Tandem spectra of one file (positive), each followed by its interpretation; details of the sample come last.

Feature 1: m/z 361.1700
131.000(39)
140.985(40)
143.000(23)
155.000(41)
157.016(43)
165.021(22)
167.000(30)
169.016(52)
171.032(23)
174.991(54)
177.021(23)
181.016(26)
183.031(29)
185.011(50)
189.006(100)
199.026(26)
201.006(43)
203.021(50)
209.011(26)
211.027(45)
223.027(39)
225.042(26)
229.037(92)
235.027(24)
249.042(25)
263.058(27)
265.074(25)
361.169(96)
Likely nickel adduct ion: NiC17H35O2S+. (p = 0.69). Elutes at 7.8 min.

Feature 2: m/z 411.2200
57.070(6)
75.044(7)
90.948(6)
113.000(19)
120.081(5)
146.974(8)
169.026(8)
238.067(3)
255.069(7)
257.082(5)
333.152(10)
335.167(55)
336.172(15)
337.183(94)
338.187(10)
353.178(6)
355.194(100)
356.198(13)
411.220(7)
By mass alone: 75.044 C3H7O2+, 57.070 C4H9+. Formula: undetermined. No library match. Elutes at 7.9 min.

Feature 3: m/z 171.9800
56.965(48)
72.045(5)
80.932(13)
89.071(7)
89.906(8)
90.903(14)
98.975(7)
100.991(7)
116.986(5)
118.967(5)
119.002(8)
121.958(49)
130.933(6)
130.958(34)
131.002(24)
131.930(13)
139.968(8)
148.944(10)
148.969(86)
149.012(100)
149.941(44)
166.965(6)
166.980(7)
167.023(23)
Reads as inorganic or metal-containing ion. (p = 0.80). Elutes at 7.8 min.

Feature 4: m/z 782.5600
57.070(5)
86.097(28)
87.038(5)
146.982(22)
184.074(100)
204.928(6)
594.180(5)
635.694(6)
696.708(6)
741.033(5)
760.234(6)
By mass alone: 86.097 C5H12N+, 57.070 C4H9+. Formula: undetermined. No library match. Elutes at 7.9 min.

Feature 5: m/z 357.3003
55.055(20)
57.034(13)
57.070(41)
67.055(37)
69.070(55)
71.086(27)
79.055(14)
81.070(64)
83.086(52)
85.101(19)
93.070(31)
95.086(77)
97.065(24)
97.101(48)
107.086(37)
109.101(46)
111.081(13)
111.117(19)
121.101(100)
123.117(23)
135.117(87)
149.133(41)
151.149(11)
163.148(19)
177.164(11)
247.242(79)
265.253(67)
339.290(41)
Tentatively the lipid MG 18:1 (C21H40O4, [M+H]+). (p = 0.51). Elutes at 7.8 min.
Fragment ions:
- 339.290 C21H39O3+
- 265.253 C18H33O+
- 247.242 C18H31+
- 177.164 C13H21+
- 163.148 C12H19+
- 151.149 C11H19+
- 149.133 C11H17+
- 135.117 C10H15+
- 123.117 C9H15+
- 121.101 C9H13+
- 111.117 C8H15+
- 111.081 C7H11O+
- 109.101 C8H13+
- 107.086 C8H11+
- 97.101 C7H13+
- 97.065 C6H9O+
- 95.086 C7H11+
- 93.070 C7H9+
- 85.101 C6H13+
- 83.086 C6H11+
- 81.070 C6H9+
- 79.055 C6H7+
- 71.086 C5H11+
- 69.070 C5H9+
- 67.055 C5H7+
- 57.070 C4H9+
- 57.034 C3H5O+
- 55.055 C4H7+

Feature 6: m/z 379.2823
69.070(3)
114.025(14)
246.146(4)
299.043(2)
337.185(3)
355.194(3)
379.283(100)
Composition C21H40NaO4+; not identified further. Another ion of the same compound would help confirm this. Elutes at 7.9 min.

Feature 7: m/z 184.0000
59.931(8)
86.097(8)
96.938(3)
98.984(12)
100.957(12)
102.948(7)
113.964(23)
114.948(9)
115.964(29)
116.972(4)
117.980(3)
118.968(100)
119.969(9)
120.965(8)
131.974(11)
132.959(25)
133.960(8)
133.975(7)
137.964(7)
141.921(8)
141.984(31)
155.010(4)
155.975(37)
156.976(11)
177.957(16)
Reads as inorganic or metal-containing ion. (p = 0.80). Elutes at 7.9 min.

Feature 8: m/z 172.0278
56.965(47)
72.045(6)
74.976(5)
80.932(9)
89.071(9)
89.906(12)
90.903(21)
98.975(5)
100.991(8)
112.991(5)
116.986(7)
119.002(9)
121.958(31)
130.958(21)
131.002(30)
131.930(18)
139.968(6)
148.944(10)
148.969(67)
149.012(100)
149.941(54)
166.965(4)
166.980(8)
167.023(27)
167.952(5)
Reads as inorganic or metal-containing ion. (p = 0.80). Elutes at 7.8 min.

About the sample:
Organism or sample type: Mus musculus
Mass spectrometer: Q Exactive
Sample: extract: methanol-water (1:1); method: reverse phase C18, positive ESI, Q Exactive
Project: ABX 3D Mouse Plates 1-16
Tags: 3DMouse
Accession: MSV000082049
